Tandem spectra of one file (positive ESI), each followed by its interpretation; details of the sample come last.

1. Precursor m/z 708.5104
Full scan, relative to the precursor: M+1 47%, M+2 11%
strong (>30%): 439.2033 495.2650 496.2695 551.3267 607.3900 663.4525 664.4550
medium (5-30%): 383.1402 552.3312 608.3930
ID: Tentative formulas, best first: C37H76NO7P2+ (61% of fragment height). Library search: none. Retention time: 11.7 min. Energy setting: 15.

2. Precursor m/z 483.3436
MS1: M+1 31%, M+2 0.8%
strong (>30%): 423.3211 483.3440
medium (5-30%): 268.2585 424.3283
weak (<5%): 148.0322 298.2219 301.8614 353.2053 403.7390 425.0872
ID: Composition C29H48NaO4+; not identified further. This scan alone may not settle the call. Retention time: 10.9 min. Energy setting: 15.

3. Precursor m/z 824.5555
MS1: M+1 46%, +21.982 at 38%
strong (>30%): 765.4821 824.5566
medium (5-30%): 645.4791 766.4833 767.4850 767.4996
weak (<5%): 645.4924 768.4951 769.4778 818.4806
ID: Ion formula probably C44H84KNO8P+. This ion alone may not settle the call. Retention time: 13.4 min. Energy setting: 15.

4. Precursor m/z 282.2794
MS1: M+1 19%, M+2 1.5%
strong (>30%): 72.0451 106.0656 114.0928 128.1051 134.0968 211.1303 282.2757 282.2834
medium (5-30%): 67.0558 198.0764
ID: Ion formula probably C18H36NO+. This scan alone may not settle the call. Retention time: 10.0 min. Energy setting: 15.

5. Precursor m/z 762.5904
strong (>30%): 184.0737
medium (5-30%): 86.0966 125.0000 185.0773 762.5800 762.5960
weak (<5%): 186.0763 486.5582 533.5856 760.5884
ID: Likely the lipid PC 34:1 (C42H82NO8P, [M+H]+). The selected precursor is its M+2 isotope peak. The spectrum may be mixed. Retention time: 12.6 min. Energy setting: 15.

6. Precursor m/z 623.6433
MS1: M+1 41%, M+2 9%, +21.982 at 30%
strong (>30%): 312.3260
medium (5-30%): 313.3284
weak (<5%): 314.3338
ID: Ion formula probably C40H83N2O2+. Retention time: 11.3 min. Energy setting: 15.

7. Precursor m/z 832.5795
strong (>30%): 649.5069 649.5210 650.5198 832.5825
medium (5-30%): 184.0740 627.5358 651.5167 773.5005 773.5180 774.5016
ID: Ion formula probably C46H84NNaO8P+. This scan alone may not settle the call. The spectrum may be mixed. Retention time: 12.1 min. Energy setting: 15.

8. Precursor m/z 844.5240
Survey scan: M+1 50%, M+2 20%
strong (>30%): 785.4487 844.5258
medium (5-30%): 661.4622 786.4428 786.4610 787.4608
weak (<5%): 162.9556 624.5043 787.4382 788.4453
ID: Ion formula probably C46H80KNO8P+. This ion alone may not settle the call. Retention time: 13.0 min. Energy setting: 15.

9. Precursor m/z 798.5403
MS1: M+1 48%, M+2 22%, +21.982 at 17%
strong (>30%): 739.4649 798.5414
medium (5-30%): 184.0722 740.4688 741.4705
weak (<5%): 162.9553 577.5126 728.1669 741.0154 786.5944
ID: Composition C42H82KNO8P+; not identified further. This ion alone may not settle the call. Retention time: 13.4 min. Energy setting: 15.

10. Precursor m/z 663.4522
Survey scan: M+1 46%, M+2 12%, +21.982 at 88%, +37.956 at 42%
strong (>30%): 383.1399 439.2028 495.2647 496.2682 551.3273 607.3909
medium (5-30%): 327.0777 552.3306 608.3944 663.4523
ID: Composition C42H64O4P+; not identified further. This scan alone may not settle the call. Retention time: 11.7 min. Energy setting: 15.

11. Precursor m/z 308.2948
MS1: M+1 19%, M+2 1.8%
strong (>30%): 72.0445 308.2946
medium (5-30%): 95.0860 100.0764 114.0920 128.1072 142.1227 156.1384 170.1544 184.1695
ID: Tentatively the lipid FA 18:2 amide of dimethylamine (C20H37NO, [M+H]+). Retention time: 10.1 min. Energy setting: 15.
Fragment ions: m/z 72.0445 C3H6NO+; m/z 95.0860 C7H11+; m/z 100.0764 C5H10NO+; m/z 114.0920 C6H12NO+; m/z 128.1072 C7H14NO+; m/z 142.1227 C8H16NO+; m/z 156.1384 C9H18NO+; m/z 170.1544 C10H20NO+; m/z 184.1695 C11H22NO+; m/z 308.2946 precursor

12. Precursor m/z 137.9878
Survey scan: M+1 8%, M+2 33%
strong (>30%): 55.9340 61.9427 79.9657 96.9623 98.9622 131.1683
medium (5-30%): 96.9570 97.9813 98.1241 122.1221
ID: Likely inorganic or metal-containing ion. This scan alone may not settle the call. Retention time: 13.8 min. Energy setting: 15.

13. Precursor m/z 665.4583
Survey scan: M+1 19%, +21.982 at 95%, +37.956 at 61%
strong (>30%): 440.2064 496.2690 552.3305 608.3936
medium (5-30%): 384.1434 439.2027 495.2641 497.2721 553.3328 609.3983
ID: Ion formula probably C42H64O4P+. The selected precursor is its M+2 isotope peak. Retention time: 11.8 min. Energy setting: 15.

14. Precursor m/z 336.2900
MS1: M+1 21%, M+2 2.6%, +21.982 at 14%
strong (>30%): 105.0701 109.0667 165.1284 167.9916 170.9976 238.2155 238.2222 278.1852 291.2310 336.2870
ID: No confident formula. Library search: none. Retention time: 9.9 min. Energy setting: 15.

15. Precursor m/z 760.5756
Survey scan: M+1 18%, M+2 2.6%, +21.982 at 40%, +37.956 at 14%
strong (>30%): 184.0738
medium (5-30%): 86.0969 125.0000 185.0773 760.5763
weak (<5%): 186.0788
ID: Likely the lipid PC 34:2 (C42H80NO8P, [M+H]+). The selected precursor is its M+2 isotope peak. Retention time: 10.0 min. Energy setting: 15.

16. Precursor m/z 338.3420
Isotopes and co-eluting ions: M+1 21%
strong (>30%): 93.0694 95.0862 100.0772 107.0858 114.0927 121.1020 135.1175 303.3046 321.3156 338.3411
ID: Tentatively the lipid FA 22:1 amide (C22H43NO, [M+H]+). Retention time: 11.1 min. Energy setting: 15.
Fragment ions: m/z 93.0694 C7H9+; m/z 95.0862 C7H11+; m/z 107.0858 C8H11+; m/z 114.0927 C6H12NO+; m/z 121.1020 C9H13+; m/z 135.1175 C10H15+; m/z 321.3156 C22H41O+ loss of NH3; m/z 338.3411 precursor

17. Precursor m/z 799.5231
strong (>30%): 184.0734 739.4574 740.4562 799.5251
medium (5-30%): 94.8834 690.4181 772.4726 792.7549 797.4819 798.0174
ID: Tentatively the lipid PS 36:5 (C42H72NO10P, [M+NH4]+). The spectrum may be mixed. Retention time: 10.2 min. Energy setting: 15.

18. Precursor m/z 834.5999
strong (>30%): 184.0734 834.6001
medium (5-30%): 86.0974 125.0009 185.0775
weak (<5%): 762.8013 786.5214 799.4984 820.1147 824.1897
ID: Likely the lipid PC 40:6 (C48H84NO8P, [M+H]+). This scan alone may not settle the call. The spectrum may be mixed. Retention time: 11.0 min. Energy setting: 15.
Fragment ions: m/z 86.0974 C5H12N+; m/z 125.0009 C2H6O4P+; m/z 184.0734 C5H15NO4P+; m/z 834.6001 precursor

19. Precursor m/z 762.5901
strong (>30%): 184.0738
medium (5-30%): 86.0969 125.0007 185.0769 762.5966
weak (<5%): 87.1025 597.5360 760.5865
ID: Likely the lipid PC 34:1 (C42H82NO8P, [M+H]+). The selected precursor is its M+2 isotope peak. The spectrum may be mixed. Retention time: 13.0 min. Energy setting: 15.

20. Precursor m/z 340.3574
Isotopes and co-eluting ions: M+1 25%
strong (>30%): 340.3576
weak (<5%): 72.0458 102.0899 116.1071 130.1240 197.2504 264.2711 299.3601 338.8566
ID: Composition C22H46NO+; not identified further. This scan alone may not settle the call. Retention time: 12.2 min. Energy setting: 15.

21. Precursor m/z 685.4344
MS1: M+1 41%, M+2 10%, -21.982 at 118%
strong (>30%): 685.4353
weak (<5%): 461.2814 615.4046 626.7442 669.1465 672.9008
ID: Composition C42H63NaO4P+; not identified further. This ion alone may not settle the call. Retention time: 11.9 min. Energy setting: 15.

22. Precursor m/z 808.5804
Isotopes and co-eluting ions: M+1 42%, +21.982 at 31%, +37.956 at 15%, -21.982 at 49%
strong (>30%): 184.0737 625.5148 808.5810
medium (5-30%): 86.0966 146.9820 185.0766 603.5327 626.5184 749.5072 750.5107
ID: Ion formula probably C44H84NNaO8P+. This ion alone may not settle the call. Retention time: 13.4 min. Energy setting: 15.
Fragment ions: m/z 86.0966 C5H12N+; m/z 146.9820 C2H5NaO4P+; m/z 603.5327 C37H72NaO4+; m/z 808.5810 precursor

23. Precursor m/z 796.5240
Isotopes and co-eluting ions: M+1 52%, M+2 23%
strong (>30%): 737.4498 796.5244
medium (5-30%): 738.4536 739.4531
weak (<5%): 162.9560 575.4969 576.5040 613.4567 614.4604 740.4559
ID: Ion formula probably C42H80KNO8P+. This ion alone may not settle the call. Retention time: 10.3 min. Energy setting: 15.

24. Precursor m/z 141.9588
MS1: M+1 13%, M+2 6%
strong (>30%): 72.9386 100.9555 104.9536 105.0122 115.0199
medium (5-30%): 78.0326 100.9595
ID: Likely inorganic or metal-containing ion. This scan alone may not settle the call. Retention time: 13.6 min. Energy setting: 15.

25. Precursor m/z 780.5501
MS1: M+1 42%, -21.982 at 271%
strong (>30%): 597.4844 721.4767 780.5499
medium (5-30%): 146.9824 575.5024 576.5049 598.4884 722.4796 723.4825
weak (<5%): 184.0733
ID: Composition C42H80NNaO8P+; not identified further. Retention time: 10.3 min. Energy setting: 15.

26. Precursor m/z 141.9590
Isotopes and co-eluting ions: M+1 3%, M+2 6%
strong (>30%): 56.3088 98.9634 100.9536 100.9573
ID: Likely inorganic or metal-containing ion. This scan alone may not settle the call. Retention time: 13.8 min. Energy setting: 15.

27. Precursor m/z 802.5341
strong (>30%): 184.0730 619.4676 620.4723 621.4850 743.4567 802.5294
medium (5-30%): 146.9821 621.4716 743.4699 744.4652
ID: No confident formula. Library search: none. The spectrum may be mixed. Retention time: 12.7 min. Energy setting: 15.

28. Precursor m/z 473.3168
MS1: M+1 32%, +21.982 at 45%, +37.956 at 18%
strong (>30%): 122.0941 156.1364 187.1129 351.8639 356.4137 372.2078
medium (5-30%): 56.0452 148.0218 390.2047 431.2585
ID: Composition C29H46O3P+; not identified further. This scan alone may not settle the call. Some main peaks are unassigned, so the spectrum may be mixed. Retention time: 10.9 min. Energy setting: 15.

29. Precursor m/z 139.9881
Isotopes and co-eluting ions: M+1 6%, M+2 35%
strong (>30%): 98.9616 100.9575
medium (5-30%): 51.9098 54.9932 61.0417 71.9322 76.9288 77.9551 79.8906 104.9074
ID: Likely inorganic or metal-containing ion. This scan alone may not settle the call. Retention time: 13.5 min. Energy setting: 15.

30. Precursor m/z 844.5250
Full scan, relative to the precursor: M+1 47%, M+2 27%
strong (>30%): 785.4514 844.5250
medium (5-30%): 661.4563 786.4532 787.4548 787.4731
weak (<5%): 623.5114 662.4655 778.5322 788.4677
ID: Ion formula probably C46H80KNO8P+. This ion alone may not settle the call. Retention time: 13.4 min. Energy setting: 15.

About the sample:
Instrument: Waters SYNAPT G2-S
